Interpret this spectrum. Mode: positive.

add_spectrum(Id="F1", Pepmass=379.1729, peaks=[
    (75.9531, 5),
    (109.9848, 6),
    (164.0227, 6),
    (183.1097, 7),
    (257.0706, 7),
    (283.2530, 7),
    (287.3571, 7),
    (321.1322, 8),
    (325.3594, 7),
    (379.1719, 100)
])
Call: The ion is C18H28NaO7+. Another ion of the same compound would help confirm this. It comes off at 15.0 min.

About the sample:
Sample origin: Penicillium
Mass spectrometer: Q Exactive
Method: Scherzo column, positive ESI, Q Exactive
Extract: methanol-water (1:1)
Time: 1 month
Material: fungal Mycelia
Title: Tomato Endophyte Positive Mode
Keywords: Tomato, Endophyte
